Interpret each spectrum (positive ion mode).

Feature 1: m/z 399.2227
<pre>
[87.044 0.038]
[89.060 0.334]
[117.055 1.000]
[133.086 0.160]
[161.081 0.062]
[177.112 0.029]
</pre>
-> Fragments: 161.081 C7H13O4+, 133.086 C6H13O3+, 117.055 C5H9O3+, 89.060 C4H9O2+. [M+H]+ of C17H34O10; best candidate, uncertain: COC(=O)COCCOCCOCCOCCOCCOCCOCCO. Confidence 0.59. Observed at 4.3 min.
Chance of each structure for C17H34O10 [M+H]+: 0.59 COC(=O)COCCOCCOCCOCCOCCOCCOCCO; 0.05 O=C(O)CCOCCOCCOCCOCCOCCOCCOCCO; 0.36 something else

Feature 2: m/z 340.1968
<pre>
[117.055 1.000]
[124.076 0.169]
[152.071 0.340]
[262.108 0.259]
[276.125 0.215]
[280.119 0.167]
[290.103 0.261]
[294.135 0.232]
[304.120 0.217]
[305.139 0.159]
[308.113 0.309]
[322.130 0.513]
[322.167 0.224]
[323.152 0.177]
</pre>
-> The ion is C14H30NO8+. This scan alone may not settle the call. Some main peaks are unassigned, so the spectrum may be mixed. Observed at 4.4 min.

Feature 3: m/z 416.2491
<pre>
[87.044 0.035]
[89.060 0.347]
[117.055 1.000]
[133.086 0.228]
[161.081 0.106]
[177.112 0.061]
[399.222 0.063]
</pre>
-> Tentatively COC(=O)COCCOCCOCCOCCOCCOCCOCCO or a related isomer (C17H34O10, [M+NH4]+). Confidence 0.52. Observed at 4.4 min.
Chance of each structure for C17H34O10 [M+NH4]+: 0.38 COC(=O)COCCOCCOCCOCCOCCOCCOCCO; 0.62 something else

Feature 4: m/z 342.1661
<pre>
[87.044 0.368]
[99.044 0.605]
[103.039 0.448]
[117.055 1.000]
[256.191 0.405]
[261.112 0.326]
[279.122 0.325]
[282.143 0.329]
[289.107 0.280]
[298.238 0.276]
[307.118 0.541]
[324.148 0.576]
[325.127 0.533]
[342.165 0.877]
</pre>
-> Tentative composition C15H24N3O6+. This scan alone may not settle the call. Observed at 4.1 min.

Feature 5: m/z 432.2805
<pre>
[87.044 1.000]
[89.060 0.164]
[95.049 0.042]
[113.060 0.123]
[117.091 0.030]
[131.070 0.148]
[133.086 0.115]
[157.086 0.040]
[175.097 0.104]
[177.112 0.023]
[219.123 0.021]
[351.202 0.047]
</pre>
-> Likely Nonaethylene glycol, OCCOCCOCCOCCOCCOCCOCCOCCOCCO (C18H38O10, [M+NH4]+). Confidence 0.79. Observed at 4.5 min.
Chance of each structure for C18H38O10 [M+NH4]+: 0.79 Nonaethylene glycol, OCCOCCOCCOCCOCCOCCOCCOCCOCCO; 0.21 something else

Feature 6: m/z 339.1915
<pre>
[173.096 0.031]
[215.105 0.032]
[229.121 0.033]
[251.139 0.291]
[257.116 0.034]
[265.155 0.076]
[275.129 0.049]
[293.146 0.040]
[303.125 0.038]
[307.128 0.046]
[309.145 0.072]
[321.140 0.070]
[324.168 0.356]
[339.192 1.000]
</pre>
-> Tentative composition C17H27N2O5+. This scan alone may not settle the call. Confidence 0.77. Observed at 4.2 min.

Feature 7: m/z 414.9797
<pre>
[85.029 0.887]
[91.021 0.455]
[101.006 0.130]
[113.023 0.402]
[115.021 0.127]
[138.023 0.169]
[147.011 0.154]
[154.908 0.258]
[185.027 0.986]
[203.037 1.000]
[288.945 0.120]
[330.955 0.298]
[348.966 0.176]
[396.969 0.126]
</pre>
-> Neutral losses: H2O to 396.969. Small ions: 113.023 C5H5O3+, 85.029 C4H5O2+. Observed at 4.6 min.

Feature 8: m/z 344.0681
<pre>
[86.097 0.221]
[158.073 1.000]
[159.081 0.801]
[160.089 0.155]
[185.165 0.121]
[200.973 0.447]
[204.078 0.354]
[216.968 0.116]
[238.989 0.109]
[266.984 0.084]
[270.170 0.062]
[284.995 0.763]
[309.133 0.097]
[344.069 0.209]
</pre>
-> Probably not a sample metabolite as such: calcium adduct ion, CaC9H22NO8S+. Confidence 0.66. Observed at 4.6 min.

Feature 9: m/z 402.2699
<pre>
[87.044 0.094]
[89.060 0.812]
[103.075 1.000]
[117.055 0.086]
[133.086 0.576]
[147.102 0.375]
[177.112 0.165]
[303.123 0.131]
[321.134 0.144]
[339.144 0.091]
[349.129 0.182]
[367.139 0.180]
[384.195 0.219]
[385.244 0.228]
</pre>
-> Neutral losses: NH3 to 385.244. Tentatively COCCOCCOCCOCCOCCOCCOCCOCCO or a related isomer (C17H36O9, [M+NH4]+). Confidence 0.52. Observed at 4.3 min.
Chance of each structure for C17H36O9 [M+NH4]+: 0.35 COCCOCCOCCOCCOCCOCCOCCOCCO; 0.65 something else

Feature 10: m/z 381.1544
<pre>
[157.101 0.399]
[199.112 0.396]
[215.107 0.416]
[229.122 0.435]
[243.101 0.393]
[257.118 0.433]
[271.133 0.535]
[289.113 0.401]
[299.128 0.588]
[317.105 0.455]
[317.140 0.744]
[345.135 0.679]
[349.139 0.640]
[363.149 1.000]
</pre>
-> Neutral losses: CH2O2 + H2O to 317.140. C19H25O8+; most likely C19H24O8 as [M+H]+. No structure assigned. Confidence 0.92. Observed at 4.2 min.

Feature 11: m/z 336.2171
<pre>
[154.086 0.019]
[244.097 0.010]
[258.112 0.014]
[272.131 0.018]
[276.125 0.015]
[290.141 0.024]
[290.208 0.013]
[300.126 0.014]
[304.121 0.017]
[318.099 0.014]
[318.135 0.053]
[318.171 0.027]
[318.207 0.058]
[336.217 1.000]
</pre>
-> Neutral losses: H2O to 318.207. Tentative composition C19H30NO4+. This scan alone may not settle the call. Observed at 4.5 min.

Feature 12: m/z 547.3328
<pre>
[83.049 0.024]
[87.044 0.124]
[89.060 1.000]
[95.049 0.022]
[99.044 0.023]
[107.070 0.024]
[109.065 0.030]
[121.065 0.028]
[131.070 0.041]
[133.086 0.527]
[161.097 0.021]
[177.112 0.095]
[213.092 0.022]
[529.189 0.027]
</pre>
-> Likely dodecaethylene glycol, OCCOCCOCCOCCOCCOCCOCCOCCOCCOCCOCCOCCO (C24H50O13, [M+H]+). Confidence 0.81. Observed at 4.5 min.
Chance of each structure for C24H50O13 [M+H]+: 0.81 dodecaethylene glycol, OCCOCCOCCOCCOCCOCCOCCOCCOCCOCCOCCOCCO; 0.19 something else

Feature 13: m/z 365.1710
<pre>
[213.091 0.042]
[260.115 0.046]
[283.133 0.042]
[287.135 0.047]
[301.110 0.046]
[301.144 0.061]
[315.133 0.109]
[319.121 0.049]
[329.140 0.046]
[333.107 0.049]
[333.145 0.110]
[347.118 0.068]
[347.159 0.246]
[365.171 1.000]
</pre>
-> Neutral losses: CH4O to 333.145. Tentative composition C18H25N2O6+. This scan alone may not settle the call. Observed at 4.2 min.

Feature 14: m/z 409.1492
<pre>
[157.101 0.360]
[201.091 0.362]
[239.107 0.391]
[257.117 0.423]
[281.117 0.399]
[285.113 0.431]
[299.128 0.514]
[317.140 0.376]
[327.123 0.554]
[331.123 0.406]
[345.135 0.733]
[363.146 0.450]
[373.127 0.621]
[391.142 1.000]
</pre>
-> Neutral losses: 2 H2O to 373.127. The ion is C20H25O9+. Confidence 1.00. Observed at 4.1 min.

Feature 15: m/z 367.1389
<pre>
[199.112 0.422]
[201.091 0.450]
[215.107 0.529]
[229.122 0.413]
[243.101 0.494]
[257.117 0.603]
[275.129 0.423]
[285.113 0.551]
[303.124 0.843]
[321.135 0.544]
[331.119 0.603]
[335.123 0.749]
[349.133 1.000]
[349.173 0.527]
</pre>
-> Neutral losses: 2 H2O to 331.119, CH2O2 + H2O to 303.124. C18H23O8+; most likely C18H22O8 as [M+H]+. No structure assigned. Confidence 0.97. Observed at 4.2 min.

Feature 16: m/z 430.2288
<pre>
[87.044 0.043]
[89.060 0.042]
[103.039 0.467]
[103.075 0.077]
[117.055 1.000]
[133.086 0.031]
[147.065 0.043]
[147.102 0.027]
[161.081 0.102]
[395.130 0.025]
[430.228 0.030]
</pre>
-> Fragments: 161.081 C7H13O4+, 147.065 C6H11O4+, 117.055 C5H9O3+, 103.075 C5H11O2+, 103.039 C4H7O3+, 87.044 C4H7O2+. Likely COC(=O)COCCOCCOCCOCCOCCOCCOCC(=O)O (C17H32O11, [M+NH4]+). Confidence 0.74. Observed at 4.4 min.
Chance of each structure for C17H32O11 [M+NH4]+: 0.74 COC(=O)COCCOCCOCCOCCOCCOCCOCC(=O)O; 0.26 something else

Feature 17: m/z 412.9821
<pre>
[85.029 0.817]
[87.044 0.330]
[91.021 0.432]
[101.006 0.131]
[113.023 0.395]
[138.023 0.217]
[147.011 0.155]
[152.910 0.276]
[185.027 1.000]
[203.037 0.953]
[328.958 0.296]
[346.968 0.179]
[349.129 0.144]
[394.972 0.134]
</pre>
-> Likely metal adduct ion. Confidence 0.55. Observed at 4.6 min.

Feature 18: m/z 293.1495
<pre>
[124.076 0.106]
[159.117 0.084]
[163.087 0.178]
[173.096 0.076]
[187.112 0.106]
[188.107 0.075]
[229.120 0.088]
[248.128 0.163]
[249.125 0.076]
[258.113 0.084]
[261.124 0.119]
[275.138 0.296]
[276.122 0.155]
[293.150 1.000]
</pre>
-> Neutral losses: NH3 to 276.122, H2O to 275.138, CH4O to 261.124, CH3NO to 248.128. The ion is C15H21N2O4+. Confidence 0.99. Observed at 4.2 min.
Chance of each structure for C15H20N2O4 [M+H]+: 0.08 Bripiodionen, CC(C)C1OC(=C2C(=O)C(CC(N)=O)N=C2O)C=CC1C; 0.08 Epiderstatin, CC1CC(C)C(O)=NC1=CC(=O)CC1CC(=O)N=C(O)C1; 0.84 something else

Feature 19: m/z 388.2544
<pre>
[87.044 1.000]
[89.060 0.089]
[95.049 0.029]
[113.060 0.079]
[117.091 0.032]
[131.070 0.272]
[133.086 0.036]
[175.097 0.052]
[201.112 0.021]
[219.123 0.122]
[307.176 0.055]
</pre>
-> [M+NH4]+ of C16H34O9; best candidate, uncertain: Octaethylene glycol, OCCOCCOCCOCCOCCOCCOCCOCCO. Confidence 0.66. Observed at 4.3 min.
Chance of each structure for C16H34O9 [M+NH4]+: 0.66 Octaethylene glycol, OCCOCCOCCOCCOCCOCCOCCOCCO; 0.34 something else

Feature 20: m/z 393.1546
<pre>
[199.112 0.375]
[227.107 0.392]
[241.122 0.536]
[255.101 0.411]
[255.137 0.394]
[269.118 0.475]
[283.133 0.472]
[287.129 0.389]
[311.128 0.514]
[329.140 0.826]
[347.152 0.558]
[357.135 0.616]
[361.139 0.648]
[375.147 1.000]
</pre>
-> Neutral losses: CH2O2 + H2O to 329.140. C20H25O8+; most likely C20H24O8 as [M+H]+. No structure assigned. Confidence 0.86. Observed at 4.5 min.

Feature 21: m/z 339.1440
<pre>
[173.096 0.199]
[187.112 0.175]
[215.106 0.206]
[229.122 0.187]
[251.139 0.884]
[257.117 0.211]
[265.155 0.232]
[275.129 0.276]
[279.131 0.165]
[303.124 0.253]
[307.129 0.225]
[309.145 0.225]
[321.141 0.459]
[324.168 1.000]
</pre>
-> Neutral losses: 2 H2O to 303.124, CH2O2 + H2O to 275.129. C17H23O7+; most likely C17H22O7 as [M+H]+. No structure assigned. Observed at 4.2 min.

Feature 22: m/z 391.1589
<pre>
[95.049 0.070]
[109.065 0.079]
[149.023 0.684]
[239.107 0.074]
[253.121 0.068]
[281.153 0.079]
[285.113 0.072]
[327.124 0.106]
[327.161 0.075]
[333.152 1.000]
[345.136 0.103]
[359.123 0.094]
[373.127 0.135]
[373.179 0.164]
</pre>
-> Small ions: 109.065 C7H9O+, 95.049 C6H7O+. Observed at 4.2 min.

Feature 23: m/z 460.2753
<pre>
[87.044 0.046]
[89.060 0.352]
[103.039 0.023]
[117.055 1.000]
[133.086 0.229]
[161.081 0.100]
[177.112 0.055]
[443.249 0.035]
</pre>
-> Likely COC(=O)COCCOCCOCCOCCOCCOCCOCCOCCO (C19H38O11, [M+NH4]+). Class: Carboxylic acids and derivatives. Confidence 0.74. Observed at 4.6 min.
Chance of each structure for C19H38O11 [M+NH4]+: 0.74 COC(=O)COCCOCCOCCOCCOCCOCCOCCOCCO; 0.05 O=C(O)CCOCCOCCOCCOCCOCCOCCOCCOCCO; 0.21 something else

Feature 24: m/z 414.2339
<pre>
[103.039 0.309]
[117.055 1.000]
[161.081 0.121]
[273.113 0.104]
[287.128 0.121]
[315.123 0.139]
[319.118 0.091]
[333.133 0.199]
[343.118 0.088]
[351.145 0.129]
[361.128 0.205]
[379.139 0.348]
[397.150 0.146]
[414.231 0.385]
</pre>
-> Tentatively COC(=O)CCOCCOCCOCCOCCOCCOCC(=O)OC or a related isomer (C17H32O10, [M+NH4]+). Confidence 0.51. Observed at 4.2 min.
Chance of each structure for C17H32O10 [M+NH4]+: 0.27 COC(=O)CCOCCOCCOCCOCCOCCOCC(=O)OC; 0.05 COC(=O)CCOCCOCCOCCOCCOCCOCCC(=O)O; 0.68 something else

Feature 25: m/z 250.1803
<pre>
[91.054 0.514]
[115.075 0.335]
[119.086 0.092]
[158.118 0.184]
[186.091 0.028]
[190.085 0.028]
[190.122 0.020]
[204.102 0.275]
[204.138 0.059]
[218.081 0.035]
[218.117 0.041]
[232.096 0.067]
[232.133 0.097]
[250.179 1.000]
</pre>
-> Neutral losses: C2H6O to 204.138. C15H24NO2+; most likely C15H24NO2 as [M]+. No structure assigned. Confidence 0.73. Observed at 4.2 min.
Chance of each structure for C15H24NO2 [M]+: 0.08 COC(=O)CCCC[N+](C)(C)Cc1ccccc1 (in silico); 0.03 C[N+](C)(CCCCCC(=O)O)Cc1ccccc1 (in silico); 0.03 benzyl-dimethyl-(3-propanoyloxypropyl)azanium, CCC(=O)OCCC[N+](C)(C)Cc1ccccc1; 0.86 something else

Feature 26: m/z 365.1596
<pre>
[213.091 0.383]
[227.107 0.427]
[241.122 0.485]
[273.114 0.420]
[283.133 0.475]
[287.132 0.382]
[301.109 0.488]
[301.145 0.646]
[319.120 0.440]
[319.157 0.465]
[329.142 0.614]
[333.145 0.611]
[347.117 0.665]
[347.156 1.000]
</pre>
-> Neutral losses: CH2O2 + H2O to 301.145. C19H25O7+; most likely C19H24O7 as [M+H]+. No structure assigned. Confidence 0.95. Observed at 4.4 min.

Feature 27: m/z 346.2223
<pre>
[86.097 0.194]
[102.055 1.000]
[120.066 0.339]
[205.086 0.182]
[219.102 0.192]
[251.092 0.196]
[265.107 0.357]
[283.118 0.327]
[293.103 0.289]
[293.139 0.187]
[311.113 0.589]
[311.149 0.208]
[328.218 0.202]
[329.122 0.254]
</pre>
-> Peaks explained: 120.066 C4H10NO3+, 102.055 C4H8NO2+, 86.097 C5H12N+. C17H32NO6+; most likely C17H31NO6 as [M+H]+. No structure assigned. Observed at 4.4 min.

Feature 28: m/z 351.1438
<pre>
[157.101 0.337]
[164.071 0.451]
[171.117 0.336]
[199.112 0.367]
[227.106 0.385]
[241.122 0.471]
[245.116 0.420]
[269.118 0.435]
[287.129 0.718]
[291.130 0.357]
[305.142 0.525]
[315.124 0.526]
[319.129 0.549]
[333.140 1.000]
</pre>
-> Neutral losses: CH2O2 + H2O to 287.129. Small ions: 171.117 C13H15+, 157.101 C12H13+. Observed at 4.3 min.

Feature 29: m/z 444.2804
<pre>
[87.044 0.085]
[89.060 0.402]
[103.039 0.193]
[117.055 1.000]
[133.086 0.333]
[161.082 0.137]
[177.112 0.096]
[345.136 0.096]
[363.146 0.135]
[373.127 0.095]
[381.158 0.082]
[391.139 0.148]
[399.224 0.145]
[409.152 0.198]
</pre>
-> Tentatively CCOCCOCCOCCOCCOCCOCCOCCOCC(=O)OC or a related isomer (C19H38O10, [M+NH4]+). Confidence 0.50. Observed at 4.4 min.
Chance of each structure for C19H38O10 [M+NH4]+: 0.16 CCOCCOCCOCCOCCOCCOCCOCCOCC(=O)OC; 0.84 something else

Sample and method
Source given for the study: environmental samples
Mass spectrometer: Q Exactive
Sample: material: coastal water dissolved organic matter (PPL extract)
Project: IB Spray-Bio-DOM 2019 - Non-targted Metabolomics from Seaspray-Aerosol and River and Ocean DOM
